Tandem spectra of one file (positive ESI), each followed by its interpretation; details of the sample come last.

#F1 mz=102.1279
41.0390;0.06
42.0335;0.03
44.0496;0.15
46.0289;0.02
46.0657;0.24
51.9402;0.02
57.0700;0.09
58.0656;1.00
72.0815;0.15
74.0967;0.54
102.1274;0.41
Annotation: Likely Triethylamine, CCN(CC)CC (C6H15N, [M+H]+). Likely class: Organonitrogen compounds. Estimated probability 0.80.
Peak formulas, by exact mass: 41.0390 = C3H5+ loss of C3H11N; 44.0496 = C2H6N+ loss of C4H10; 46.0657 = C2H8N+ loss of C4H8; 57.0700 = C4H9+ loss of C2H7N; 58.0656 = C3H8N+ loss of C3H8; 72.0815 = C4H10N+ loss of C2H6; 74.0967 = C4H12N+ loss of C2H4; 102.1274 = C6H16N+ precursor
Ranked candidates for C6H15N [M+H]+: Triethylamine, CCN(CC)CC 0.80; other 0.20

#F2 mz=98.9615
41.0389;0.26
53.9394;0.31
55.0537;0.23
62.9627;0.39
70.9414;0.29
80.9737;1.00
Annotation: Likely inorganic or metal-containing ion. Estimated probability 0.80.

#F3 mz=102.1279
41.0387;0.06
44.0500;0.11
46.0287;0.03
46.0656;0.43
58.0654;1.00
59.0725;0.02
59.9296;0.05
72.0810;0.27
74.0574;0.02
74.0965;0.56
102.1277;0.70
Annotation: Likely Triethylamine, CCN(CC)CC (C6H15N, [M+H]+). Estimated probability 0.80.
Peak formulas, by exact mass: 41.0387 = C3H5+ loss of C3H11N; 44.0500 = C2H6N+ loss of C4H10; 46.0656 = C2H8N+ loss of C4H8; 58.0654 = C3H8N+ loss of C3H8; 72.0810 = C4H10N+ loss of C2H6; 74.0965 = C4H12N+ loss of C2H4; 102.1277 = C6H16N+ precursor
Ranked candidates for C6H15N [M+H]+: Triethylamine, CCN(CC)CC 0.80; other 0.20

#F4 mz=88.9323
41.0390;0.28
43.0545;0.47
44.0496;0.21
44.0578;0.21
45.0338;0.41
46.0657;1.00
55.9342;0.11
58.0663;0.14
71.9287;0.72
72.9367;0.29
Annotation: Reads as iron adduct ion (FeHO2+). Estimated probability 0.97.

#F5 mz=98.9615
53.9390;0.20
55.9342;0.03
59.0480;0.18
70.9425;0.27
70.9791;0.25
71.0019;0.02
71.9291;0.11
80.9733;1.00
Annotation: Likely inorganic or metal-containing ion. Estimated probability 0.80.

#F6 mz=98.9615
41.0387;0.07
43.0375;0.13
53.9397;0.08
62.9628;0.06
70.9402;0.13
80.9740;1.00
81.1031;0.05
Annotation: Likely inorganic or metal-containing ion. Estimated probability 0.80.

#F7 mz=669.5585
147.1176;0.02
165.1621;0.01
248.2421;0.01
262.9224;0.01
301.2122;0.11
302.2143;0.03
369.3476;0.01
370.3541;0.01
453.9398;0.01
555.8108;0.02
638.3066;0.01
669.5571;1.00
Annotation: Probably CE 18:3, C45H74O2, as [M+Na]+. This ion alone may not settle the call. Estimated probability 0.78.
Peak formulas, by exact mass: 301.2122 = C18H30NaO2+; 669.5571 = C45H74NaO2+ precursor

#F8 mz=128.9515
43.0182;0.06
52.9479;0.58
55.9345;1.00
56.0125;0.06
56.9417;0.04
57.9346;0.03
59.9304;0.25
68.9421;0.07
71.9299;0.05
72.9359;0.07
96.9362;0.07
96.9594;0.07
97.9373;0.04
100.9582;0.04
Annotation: Likely inorganic or metal-containing ion. Estimated probability 0.80.

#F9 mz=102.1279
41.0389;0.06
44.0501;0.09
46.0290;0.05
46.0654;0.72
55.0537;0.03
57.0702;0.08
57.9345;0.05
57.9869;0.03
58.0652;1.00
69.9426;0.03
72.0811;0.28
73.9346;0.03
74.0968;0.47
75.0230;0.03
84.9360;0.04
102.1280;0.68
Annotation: Likely Triethylamine, CCN(CC)CC (C6H15N, [M+H]+). Estimated probability 0.80.
Peak formulas, by exact mass: 41.0389 = C3H5+ loss of C3H11N; 44.0501 = C2H6N+ loss of C4H10; 46.0654 = C2H8N+ loss of C4H8; 57.0702 = C4H9+ loss of C2H7N; 58.0652 = C3H8N+ loss of C3H8; 72.0811 = C4H10N+ loss of C2H6; 74.0968 = C4H12N+ loss of C2H4; 102.1280 = C6H16N+ precursor
Ranked candidates for C6H15N [M+H]+: Triethylamine, CCN(CC)CC 0.80; other 0.20

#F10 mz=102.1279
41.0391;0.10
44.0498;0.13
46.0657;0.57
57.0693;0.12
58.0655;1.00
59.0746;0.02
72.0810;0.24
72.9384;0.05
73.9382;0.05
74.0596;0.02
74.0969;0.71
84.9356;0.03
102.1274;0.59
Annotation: Likely Triethylamine, CCN(CC)CC (C6H15N, [M+H]+). Likely class: Organonitrogen compounds. Estimated probability 0.80.
Peak formulas, by exact mass: 41.0391 = C3H5+ loss of C3H11N; 44.0498 = C2H6N+ loss of C4H10; 46.0657 = C2H8N+ loss of C4H8; 57.0693 = C4H9+ loss of C2H7N; 58.0655 = C3H8N+ loss of C3H8; 72.0810 = C4H10N+ loss of C2H6; 74.0969 = C4H12N+ loss of C2H4; 102.1274 = C6H16N+ precursor
Ranked candidates for C6H15N [M+H]+: Triethylamine, CCN(CC)CC 0.80; other 0.20

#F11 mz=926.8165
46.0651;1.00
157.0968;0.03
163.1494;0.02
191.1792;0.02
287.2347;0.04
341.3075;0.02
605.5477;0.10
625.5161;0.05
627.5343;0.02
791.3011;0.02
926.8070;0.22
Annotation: Tentative composition C59H108NO6+. Likely class: Glycerolipids. Estimated probability 0.85.
Peak formulas, by exact mass: 605.5477 = C39H73O4+; 625.5161 = C41H69O4+; 926.8070 = C59H108NO6+ precursor

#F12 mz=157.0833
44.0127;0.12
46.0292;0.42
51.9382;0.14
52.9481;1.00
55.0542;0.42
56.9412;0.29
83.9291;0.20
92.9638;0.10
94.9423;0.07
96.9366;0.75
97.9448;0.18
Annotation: Likely inorganic or metal-containing ion. Estimated probability 0.80.

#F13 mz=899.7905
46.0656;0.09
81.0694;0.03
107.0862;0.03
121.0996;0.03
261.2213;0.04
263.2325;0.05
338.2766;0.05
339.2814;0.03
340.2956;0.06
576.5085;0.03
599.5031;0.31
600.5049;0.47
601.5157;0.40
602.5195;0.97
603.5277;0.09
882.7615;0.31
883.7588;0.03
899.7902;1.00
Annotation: Precursor loses NH3 to 882.7615. Fragments with one fitting formula: 46.0656 C2H8N+.

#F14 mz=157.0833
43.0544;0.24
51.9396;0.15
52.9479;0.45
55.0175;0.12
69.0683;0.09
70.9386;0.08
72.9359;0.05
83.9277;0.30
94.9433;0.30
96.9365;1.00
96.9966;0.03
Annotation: Likely inorganic or metal-containing ion. Estimated probability 0.80.

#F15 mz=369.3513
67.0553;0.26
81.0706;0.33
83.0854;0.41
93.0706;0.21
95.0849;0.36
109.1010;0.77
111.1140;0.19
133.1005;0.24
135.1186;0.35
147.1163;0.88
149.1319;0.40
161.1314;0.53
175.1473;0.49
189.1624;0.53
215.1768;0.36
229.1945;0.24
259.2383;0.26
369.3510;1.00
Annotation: [M+H-2H2O]+ of C27H48O2; a weak lead is 5-beta-cholestan-3-beta,6-beta-diol, CC(C)CCCC(C)C1CCC2C3CC(O)C4CC(O)CCC4(C)C3CCC12C or something close to it. Likely class: Steroids and steroid derivatives. Estimated probability 0.66.
Peak formulas, by exact mass: 81.0706 = C6H9+; 83.0854 = C6H11+; 93.0706 = C7H9+; 95.0849 = C7H11+; 109.1010 = C8H13+; 133.1005 = C10H13+; 147.1163 = C11H15+; 149.1319 = C11H17+; 161.1314 = C12H17+; 175.1473 = C13H19+ loss of C14H26; 189.1624 = C14H21+ loss of C13H24; 229.1945 = C17H25+ loss of C10H20; 369.3510 = C27H45+ precursor
Ranked candidates: Cholesterol, CC(C)CCCC(C)C1CCC2C3CC=C4CC(O)CCC4(C)C3CCC12C as [M+H-H2O]+ 0.30; 5-beta-cholestan-3-beta,6-beta-diol, CC(C)CCCC(C)C1CCC2C3CC(O)C4CC(O)CCC4(C)C3CCC12C as [M+H-2H2O]+ 0.05; other 0.65

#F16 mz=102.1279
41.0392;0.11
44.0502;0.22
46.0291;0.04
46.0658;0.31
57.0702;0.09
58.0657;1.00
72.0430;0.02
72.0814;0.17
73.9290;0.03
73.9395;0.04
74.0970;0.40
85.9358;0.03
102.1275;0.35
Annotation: Likely Triethylamine, CCN(CC)CC (C6H15N, [M+H]+). Likely class: Organonitrogen compounds. Estimated probability 0.80.
Peak formulas, by exact mass: 41.0392 = C3H5+ loss of C3H11N; 44.0502 = C2H6N+ loss of C4H10; 46.0658 = C2H8N+ loss of C4H8; 57.0702 = C4H9+ loss of C2H7N; 58.0657 = C3H8N+ loss of C3H8; 72.0814 = C4H10N+ loss of C2H6; 74.0970 = C4H12N+ loss of C2H4; 102.1275 = C6H16N+ precursor
Ranked candidates for C6H15N [M+H]+: Triethylamine, CCN(CC)CC 0.80; other 0.20

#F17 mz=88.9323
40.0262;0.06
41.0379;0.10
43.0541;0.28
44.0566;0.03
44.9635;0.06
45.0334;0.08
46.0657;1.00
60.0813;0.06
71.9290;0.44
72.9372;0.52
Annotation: Reads as iron adduct ion (FeHO2+). Estimated probability 0.97.

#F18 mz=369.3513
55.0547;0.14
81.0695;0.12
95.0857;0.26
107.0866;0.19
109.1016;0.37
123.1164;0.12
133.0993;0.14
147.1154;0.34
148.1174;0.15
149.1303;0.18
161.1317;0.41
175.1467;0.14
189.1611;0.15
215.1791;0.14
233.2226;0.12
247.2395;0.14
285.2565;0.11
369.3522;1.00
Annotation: The ion is C27H45+.

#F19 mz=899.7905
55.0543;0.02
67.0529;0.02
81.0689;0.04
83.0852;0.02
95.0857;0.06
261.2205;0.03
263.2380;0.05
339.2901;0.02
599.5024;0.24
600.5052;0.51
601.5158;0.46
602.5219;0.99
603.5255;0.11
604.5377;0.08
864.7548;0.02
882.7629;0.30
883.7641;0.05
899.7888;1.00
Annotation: Precursor loses NH3 to 882.7629. Fragments with one fitting formula: 95.0857 C7H11+.

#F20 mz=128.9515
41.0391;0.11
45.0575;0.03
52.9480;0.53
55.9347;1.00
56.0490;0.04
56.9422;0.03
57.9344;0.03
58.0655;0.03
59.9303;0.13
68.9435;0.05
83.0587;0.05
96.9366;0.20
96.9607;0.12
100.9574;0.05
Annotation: Likely inorganic or metal-containing ion. Estimated probability 0.80.

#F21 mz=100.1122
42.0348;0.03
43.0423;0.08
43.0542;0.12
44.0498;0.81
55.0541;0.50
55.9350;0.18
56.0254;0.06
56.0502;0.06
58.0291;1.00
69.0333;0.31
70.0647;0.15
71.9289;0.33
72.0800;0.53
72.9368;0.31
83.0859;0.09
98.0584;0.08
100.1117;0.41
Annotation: Ion C6H14N+, likely [M+H]+ of C6H13N; structure open.

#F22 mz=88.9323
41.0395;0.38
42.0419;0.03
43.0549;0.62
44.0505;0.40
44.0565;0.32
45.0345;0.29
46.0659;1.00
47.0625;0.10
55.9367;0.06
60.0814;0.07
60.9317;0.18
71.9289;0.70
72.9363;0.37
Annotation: Reads as iron adduct ion (FeHO2+). Estimated probability 0.97.

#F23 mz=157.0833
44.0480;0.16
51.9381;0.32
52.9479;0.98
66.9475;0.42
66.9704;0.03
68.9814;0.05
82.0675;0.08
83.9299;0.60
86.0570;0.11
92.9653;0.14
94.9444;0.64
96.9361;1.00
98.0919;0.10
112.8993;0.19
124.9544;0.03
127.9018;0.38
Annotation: Likely inorganic or metal-containing ion. Estimated probability 0.80.

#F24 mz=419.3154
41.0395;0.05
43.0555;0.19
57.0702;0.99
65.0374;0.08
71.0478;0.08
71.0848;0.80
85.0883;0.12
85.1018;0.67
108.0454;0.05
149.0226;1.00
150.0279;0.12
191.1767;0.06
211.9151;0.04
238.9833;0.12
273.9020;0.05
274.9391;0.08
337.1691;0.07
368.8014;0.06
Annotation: Tentative composition C26H43O4+. This spectrum alone may not be enough to confirm it. Estimated probability 0.78.
Peak formulas, by exact mass: 41.0395 = C3H5+; 57.0702 = C4H9+; 71.0848 = C5H11+; 85.1018 = C6H13+; 149.0226 = C8H5O3+

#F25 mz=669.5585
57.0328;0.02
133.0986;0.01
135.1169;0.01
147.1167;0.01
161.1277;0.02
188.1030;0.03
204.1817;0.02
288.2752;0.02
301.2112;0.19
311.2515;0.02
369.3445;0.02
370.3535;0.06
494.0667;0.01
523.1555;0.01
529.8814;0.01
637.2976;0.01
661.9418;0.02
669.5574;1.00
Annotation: Fragments with one fitting formula: 147.1167 C11H15+, 135.1169 C10H15+, 57.0328 C3H5O+.

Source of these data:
Organism or sample type: Homo sapiens
MS platform: 6545 Q-TOF LC/MS
Study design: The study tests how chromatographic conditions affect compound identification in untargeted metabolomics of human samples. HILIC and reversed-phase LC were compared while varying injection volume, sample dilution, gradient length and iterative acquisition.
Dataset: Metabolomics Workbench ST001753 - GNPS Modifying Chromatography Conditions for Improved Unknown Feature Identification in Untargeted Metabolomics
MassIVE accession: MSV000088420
